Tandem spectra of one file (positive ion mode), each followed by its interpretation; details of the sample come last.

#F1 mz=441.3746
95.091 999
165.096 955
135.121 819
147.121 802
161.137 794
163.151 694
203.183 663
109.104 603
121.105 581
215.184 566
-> Ion formula C30H49O2+; adduct and structure open. This scan alone may not settle the call. Some main peaks are unassigned, so the spectrum may be mixed. Retention 7.6 min.

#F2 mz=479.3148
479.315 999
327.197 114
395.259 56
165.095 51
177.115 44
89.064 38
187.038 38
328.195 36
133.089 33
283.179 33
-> Tentative composition C29H44NaO4+. This scan alone may not settle the call. Retention 7.6 min.

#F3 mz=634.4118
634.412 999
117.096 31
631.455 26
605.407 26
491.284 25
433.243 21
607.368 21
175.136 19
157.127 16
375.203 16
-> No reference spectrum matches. No confident formula. Retention 8.0 min.

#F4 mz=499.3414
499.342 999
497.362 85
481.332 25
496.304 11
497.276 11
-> Tentative composition C29H48NaO5+. This scan alone may not settle the call. Retention 8.1 min.

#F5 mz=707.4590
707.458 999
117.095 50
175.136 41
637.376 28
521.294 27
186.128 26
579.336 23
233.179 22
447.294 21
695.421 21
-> Tentative composition C34H68NaO13+. This scan alone may not settle the call. Retention 8.1 min.

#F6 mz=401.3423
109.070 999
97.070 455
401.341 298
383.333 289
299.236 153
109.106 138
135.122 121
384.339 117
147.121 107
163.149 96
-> Likely formula C27H44O2 ([M+H]+, ion C27H45O2+). Some main peaks are unassigned, so the spectrum may be mixed. Retention 8.2 min.

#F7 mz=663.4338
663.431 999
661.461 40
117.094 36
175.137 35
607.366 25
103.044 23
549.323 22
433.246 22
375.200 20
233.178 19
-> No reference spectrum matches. No confident formula. Retention 8.2 min.

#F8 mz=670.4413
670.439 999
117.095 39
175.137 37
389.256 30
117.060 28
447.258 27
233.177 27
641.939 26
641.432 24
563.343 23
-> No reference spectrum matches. No confident formula. Retention 8.4 min.

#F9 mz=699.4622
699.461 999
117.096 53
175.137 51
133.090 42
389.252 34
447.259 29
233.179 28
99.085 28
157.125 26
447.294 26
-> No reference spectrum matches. No confident formula. Retention 8.6 min.

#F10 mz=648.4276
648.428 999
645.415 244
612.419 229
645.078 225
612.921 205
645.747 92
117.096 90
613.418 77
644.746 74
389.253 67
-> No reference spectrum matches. No confident formula. Retention 8.6 min.

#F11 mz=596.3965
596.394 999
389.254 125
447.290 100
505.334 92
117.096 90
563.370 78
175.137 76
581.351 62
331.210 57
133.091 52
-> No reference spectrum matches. No confident formula. Precursor loses C3H9NO2 to 505.334. Retention 8.9 min.

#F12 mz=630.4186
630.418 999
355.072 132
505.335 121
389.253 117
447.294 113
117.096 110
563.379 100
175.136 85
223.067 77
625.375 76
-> Reads as siloxane background ion. This scan alone may not settle the call. (p = 0.93). Retention 9.0 min.

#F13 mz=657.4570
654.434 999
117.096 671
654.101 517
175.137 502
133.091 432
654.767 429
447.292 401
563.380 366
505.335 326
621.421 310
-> Tentative composition C34H66NaO10+. This spectrum alone may not be enough to confirm it. Some main peaks are unassigned, so the spectrum may be mixed. Retention 9.5 min.

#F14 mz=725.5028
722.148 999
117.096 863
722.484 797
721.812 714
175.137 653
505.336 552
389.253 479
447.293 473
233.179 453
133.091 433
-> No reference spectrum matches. No confident formula. Retention 9.9 min.

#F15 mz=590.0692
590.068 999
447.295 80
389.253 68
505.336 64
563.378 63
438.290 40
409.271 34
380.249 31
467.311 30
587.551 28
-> Reads as inorganic or metal-containing ion. This scan alone may not settle the call. (p = 0.78). Retention 10.1 min.

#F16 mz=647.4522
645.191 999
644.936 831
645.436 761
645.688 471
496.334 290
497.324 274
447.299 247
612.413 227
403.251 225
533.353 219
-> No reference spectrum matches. No confident formula. Precursor loses H2O + NH3 to 612.413. Retention 12.1 min.

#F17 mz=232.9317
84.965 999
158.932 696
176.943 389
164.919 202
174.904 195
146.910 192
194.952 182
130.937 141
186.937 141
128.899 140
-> Reads as inorganic or metal-containing ion. (p = 0.80). Retention 12.5 min.

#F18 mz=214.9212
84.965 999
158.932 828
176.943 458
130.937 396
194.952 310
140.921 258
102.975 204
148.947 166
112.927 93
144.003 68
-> Reads as inorganic or metal-containing ion. (p = 0.80). Retention 12.5 min.

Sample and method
Source: Mus musculus
Acquired on: impact
Preparation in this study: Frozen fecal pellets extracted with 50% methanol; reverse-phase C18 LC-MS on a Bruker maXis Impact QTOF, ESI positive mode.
Time: day 24 post-infection
Latitude and longitude as deposited: 32.84 N, 117.26 W
Infection phase: post
Health: healthy
Extract: 50% methanol
Treatment: uninfected control
Method: LC-MS C18 positive ESI, maXis Impact
Material: feces
